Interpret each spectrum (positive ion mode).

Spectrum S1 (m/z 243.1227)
'58.0658': 38
'74.0968': 18
'79.0546': 19 C6H7+
'81.0704': 29 C6H9+
'83.0495': 17 C5H7O+
'86.0605': 37
'87.0445': 17 C4H7O2+
'95.0859': 47 C7H11+
'105.0700': 32 C8H9+
'119.0855': 18 C9H11+
'123.0805': 100 C8H11O+
'151.0755': 32 C9H11O2+ loss of C3H8O3
'196.9319': 51
'219.9487': 30
Assignment: Ion formula probably C12H19O5+. Confidence 0.83. Eluted at 2.1 min.
Candidates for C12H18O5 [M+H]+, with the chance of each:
  14% CC(=O)OCC1(COC(C)=O)CCC2OC2C1
  5% CC(=O)OCC1C2CCC(O2)C1COC(C)=O
  5% CC(=O)OC1CCC(OC(C)=O)C2CCC1O2
  76% other

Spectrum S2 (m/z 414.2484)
'57.0706': 9 C4H9+
'73.0290': 16 C3H5O2+
'74.0970': 100 C4H12N+
'75.1002': 5
'89.0602': 15 C4H9O2+
'133.0863': 6 C6H13O3+
'221.9089': 2
Assignment: Ion formula probably C21H36NO7+. This ion alone may not settle the call. Confidence 0.72. Eluted at 2.5 min.

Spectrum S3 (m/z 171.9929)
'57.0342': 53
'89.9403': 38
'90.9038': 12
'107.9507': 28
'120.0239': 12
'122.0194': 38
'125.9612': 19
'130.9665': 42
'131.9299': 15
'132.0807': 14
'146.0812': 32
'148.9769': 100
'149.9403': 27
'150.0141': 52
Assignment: Probably not a sample metabolite as such: iron adduct ion, FeC4H8N2O2+. A better scan would help confirm this. Confidence 0.92. Eluted at 2.5 min.

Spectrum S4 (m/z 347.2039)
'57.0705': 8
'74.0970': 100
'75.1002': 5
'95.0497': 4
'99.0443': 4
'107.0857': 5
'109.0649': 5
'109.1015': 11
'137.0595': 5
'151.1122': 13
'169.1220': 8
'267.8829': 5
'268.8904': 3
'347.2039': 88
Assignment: Fragments with one fitting formula: 151.1122 C10H15O+, 109.1015 C8H13+, 107.0857 C8H11+, 74.0970 C4H12N+, 57.0705 C4H9+. No formula scored well. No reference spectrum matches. Eluted at 2.5 min.

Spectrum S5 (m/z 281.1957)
'59.0498': 69 C3H7O+
'74.0970': 54
'81.0704': 14 C6H9+
'83.0496': 15 C5H7O+
'87.0444': 15 C4H7O2+
'89.0602': 100 C4H9O2+
'95.0497': 24 C6H7O+
'95.0859': 14 C7H11+
'99.0443': 35 C5H7O2+
'107.0859': 18 C8H11+
'109.0650': 18 C7H9O+
'133.1012': 14 C10H13+
'161.0960': 18
'256.9403': 25
Assignment: Ion C13H29O6+, likely [M+H]+ of C13H28O6; structure open. Confidence 0.84. Eluted at 2.2 min.

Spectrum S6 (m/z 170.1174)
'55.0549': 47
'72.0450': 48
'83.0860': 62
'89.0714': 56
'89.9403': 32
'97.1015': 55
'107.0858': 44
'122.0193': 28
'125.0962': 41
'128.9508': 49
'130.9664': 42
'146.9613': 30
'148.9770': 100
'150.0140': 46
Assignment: Composition C9H16NO2+; not identified further. A better scan would help confirm this. Much of the strong signal is not assigned to this ion. Eluted at 2.3 min.

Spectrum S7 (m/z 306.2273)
'57.0705': 11 C4H9+
'59.0497': 6 C3H7O+
'69.0340': 6 C4H5O+
'74.0970': 100 C4H12N+
'75.1002': 7
'86.0604': 5 C4H8NO+
'95.0493': 5 C6H7O+
'99.0442': 7 C5H7O2+
'105.0701': 5 C8H9+
'107.0855': 6 C8H11+
'121.0649': 6 C8H9O+
'149.0960': 7 C10H13O+
'256.9402': 11
'265.8939': 5
Assignment: Ion formula probably C15H32NO5+. Confidence 0.60. Eluted at 2.3 min.

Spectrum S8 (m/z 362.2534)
'57.0706': 8 C4H9+
'74.0970': 100 C4H12N+
'75.1004': 5
'83.0496': 3
'99.0446': 4
'107.0858': 2
'109.0651': 3
'119.0858': 3
'121.0650': 3
'139.0751': 2
'163.0744': 2
'196.9617': 15
'214.9717': 11
'248.9771': 3
Assignment: Ion formula probably C18H36NO6+. Confidence 0.60. Eluted at 2.6 min.

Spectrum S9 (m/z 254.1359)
'57.0703': 11 C4H9+
'58.0658': 100 C3H8N+
'74.0970': 44 C4H12N+
'81.0705': 18 C6H9+
'85.0649': 9 C5H9O+
'86.0966': 11 C5H12N+
'93.0702': 9 C7H9+
'95.0856': 11 C7H11+
'97.0647': 10 C6H9O+
'99.0442': 10 C5H7O2+
'109.0646': 10 C7H9O+
'123.0802': 8 C8H11O+
'123.1169': 35 C9H15+
'254.1363': 67 C11H21NNaO4+ precursor
Assignment: Ion formula probably C11H21NNaO4+. This ion alone may not settle the call. Confidence 0.66. Eluted at 2.4 min.

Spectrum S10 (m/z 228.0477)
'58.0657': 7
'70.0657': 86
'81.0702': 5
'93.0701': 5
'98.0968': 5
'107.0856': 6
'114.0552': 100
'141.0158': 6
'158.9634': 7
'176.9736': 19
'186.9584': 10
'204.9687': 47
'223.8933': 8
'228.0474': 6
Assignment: Fragments with one fitting formula: 114.0552 C5H8NO2+, 70.0657 C4H8N+, 58.0657 C3H8N+. Commonly read as 70.0657 (proline immonium), though other structures fit. No formula scored well. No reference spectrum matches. Eluted at 2.6 min.

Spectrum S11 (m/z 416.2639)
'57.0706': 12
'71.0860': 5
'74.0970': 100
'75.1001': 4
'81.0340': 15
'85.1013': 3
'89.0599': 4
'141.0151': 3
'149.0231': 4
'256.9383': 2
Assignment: Candidate ion formulas, none certain: C21H38NO7+, score 0.66. Assuming C21H38NO7+: peaks explained: 81.0340 C5H5O+, 71.0860 C5H11+, 57.0706 C4H9+. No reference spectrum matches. Eluted at 2.6 min.

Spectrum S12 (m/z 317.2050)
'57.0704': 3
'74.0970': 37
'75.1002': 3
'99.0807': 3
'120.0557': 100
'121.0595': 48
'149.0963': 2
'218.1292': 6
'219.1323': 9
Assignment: Fragments with one fitting formula: 120.0557 C6H6N3+, 74.0970 C4H12N+. No formula scored well. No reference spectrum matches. Eluted at 2.4 min.

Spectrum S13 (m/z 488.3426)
'57.0704': 9 C4H9+
'59.0498': 21 C3H7O+
'74.0970': 100
'75.1002': 5
'87.0445': 3
'89.0602': 21 C4H9O2+
'103.0757': 13 C5H11O2+
'133.0859': 11 C6H13O3+
'147.1011': 5 C7H15O3+
'177.1121': 4
Assignment: Ion formula probably C22H50NO10+. The call may need more than this one scan. Confidence 0.66. Eluted at 2.2 min.

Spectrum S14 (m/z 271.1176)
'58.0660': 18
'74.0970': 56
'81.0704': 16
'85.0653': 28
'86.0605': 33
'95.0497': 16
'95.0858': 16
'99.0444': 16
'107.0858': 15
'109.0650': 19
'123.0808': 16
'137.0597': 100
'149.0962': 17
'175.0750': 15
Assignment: Precursor loses C6H10O5 to 109.0650, C6H8O6 to 95.0858. Fragments with one fitting formula: 149.0962 C10H13O+, 123.0808 C8H11O+, 109.0650 C7H9O+, 107.0858 C8H11+, 99.0444 C5H7O2+, 95.0858 C7H11+, 95.0497 C6H7O+, 86.0605 C4H8NO+, 85.0653 C5H9O+, 81.0704 C6H9+, 74.0970 C4H12N+. No formula scored well. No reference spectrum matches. Eluted at 2.2 min.

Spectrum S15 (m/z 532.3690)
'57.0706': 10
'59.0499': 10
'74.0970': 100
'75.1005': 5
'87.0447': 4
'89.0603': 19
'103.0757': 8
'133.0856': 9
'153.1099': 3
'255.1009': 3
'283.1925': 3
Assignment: Fragments with one fitting formula: 103.0757 C5H11O2+, 89.0603 C4H9O2+, 74.0970 C4H12N+. Commonly read as 89.0603 (polyethylene glycol unit), though other structures fit. No formula scored well. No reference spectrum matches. Eluted at 2.4 min.

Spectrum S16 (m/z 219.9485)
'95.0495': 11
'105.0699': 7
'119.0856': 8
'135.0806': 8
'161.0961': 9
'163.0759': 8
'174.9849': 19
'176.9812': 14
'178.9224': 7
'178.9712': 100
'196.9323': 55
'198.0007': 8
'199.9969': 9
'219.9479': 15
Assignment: No formula scored well. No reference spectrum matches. Eluted at 2.5 min.

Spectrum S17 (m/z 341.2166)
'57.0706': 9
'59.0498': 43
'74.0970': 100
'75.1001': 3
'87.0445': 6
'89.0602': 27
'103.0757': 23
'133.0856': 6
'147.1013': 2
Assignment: Ion formula probably C15H33O8+. Much of the strong signal is not assigned to this ion. Eluted at 2.2 min.

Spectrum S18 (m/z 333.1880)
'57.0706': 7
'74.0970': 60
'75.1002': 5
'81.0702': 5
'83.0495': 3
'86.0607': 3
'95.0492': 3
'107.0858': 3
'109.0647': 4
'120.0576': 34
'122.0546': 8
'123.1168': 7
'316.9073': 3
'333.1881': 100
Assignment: Composition C14H30NaO7+; not identified further. This ion alone may not settle the call. Eluted at 2.4 min.

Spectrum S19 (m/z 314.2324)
'55.0185': 15 C3H3O+
'57.0706': 9 C4H9+
'74.0970': 100
'75.1004': 4
'99.0444': 2
'107.0858': 2
'120.0558': 85
'121.0596': 4
'133.0650': 5 C9H9O+
'187.1109': 4
'218.1290': 9
'293.0053': 2
Assignment: Ion formula probably C17H32NO4+. Confidence 0.65. Eluted at 2.6 min.

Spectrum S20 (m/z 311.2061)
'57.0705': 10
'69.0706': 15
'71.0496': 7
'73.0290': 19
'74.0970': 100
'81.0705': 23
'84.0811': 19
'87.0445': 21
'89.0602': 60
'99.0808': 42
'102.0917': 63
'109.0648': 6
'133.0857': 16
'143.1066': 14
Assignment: Fragments with one fitting formula: 109.0648 C7H9O+, 102.0917 C5H12NO+, 99.0808 C6H11O+, 89.0602 C4H9O2+, 87.0445 C4H7O2+, 84.0811 C5H10N+, 81.0705 C6H9+, 74.0970 C4H12N+, 73.0290 C3H5O2+, 71.0496 C4H7O+, 57.0705 C4H9+. Commonly read as 89.0602 (polyethylene glycol unit), 84.0811 (lysine or pipecolate immonium), though other structures fit. No formula scored well. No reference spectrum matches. Eluted at 2.4 min.

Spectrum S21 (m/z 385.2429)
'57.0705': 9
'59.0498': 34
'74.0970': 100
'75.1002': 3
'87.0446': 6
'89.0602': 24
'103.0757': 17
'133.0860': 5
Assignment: Ion formula probably C17H37O9+. Much of the strong signal is not assigned to this ion. Eluted at 2.4 min.

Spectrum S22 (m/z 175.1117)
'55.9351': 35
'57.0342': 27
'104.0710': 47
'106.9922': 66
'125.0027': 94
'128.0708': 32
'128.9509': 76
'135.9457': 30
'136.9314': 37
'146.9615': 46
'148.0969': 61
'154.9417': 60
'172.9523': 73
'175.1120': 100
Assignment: Composition C12H15O+; not identified further. This ion alone may not settle the call. Much of the strong signal is not assigned to this ion. Eluted at 2.5 min.

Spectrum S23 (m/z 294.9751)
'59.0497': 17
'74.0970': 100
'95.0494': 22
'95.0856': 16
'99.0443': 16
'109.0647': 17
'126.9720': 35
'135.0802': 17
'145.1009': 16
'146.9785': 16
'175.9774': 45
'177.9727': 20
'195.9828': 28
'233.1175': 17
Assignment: Fragments with one fitting formula: 74.0970 C4H12N+, 59.0497 C3H7O+. No formula scored well. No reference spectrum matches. Eluted at 2.0 min.

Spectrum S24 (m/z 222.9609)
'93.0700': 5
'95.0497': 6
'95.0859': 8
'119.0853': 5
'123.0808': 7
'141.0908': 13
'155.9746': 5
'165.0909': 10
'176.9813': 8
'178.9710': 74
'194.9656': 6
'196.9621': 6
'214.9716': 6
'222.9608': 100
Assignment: Precursor loses CO2 to 178.9710. No formula scored well. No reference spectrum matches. Eluted at 2.4 min.

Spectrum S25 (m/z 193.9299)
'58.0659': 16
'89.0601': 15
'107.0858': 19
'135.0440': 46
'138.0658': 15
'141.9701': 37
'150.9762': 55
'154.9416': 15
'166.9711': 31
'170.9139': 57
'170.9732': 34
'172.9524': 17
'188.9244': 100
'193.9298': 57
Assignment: Likely inorganic or metal-containing ion. Confidence 0.80. Eluted at 2.6 min.

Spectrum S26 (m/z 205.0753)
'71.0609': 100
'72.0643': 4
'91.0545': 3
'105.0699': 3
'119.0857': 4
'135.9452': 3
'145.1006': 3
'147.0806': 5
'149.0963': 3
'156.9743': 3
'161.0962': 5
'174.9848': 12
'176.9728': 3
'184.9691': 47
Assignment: Fragments with one fitting formula: 71.0609 C3H7N2+. No formula scored well. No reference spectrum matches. Eluted at 2.1 min.

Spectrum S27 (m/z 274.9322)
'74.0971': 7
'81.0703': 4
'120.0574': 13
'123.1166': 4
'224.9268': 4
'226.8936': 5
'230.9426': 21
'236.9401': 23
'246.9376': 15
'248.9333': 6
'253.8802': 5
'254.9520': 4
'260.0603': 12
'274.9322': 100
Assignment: Likely inorganic or metal-containing ion. A better scan would help confirm this. Confidence 0.78. Eluted at 2.2 min.

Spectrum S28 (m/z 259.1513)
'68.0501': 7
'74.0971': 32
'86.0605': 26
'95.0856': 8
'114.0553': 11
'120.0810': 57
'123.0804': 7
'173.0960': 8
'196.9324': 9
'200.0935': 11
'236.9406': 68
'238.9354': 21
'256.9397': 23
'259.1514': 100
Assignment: Fragments with one fitting formula: 120.0810 C8H10N+, 95.0856 C7H11+. Commonly read as 120.0810 (phenylalanine immonium), though other structures fit. No formula scored well. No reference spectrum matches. Eluted at 2.1 min.

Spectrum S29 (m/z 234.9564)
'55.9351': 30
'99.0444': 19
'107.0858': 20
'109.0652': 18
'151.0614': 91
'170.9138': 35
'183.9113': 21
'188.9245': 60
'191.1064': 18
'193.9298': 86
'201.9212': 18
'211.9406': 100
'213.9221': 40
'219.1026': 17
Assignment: No formula scored well. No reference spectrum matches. Eluted at 2.3 min.

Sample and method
Source given for the study: environmental samples
Acquired on: Q Exactive HF
Preparation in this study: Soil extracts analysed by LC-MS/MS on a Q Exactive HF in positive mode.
Material: forest soil
Method: positive mode LC-MS/MS, Q Exactive HF
Setting: forest
Study: Tuebingen Forest Soil Meta-Metabolome
Keywords: Soil, Meta-Metabolome
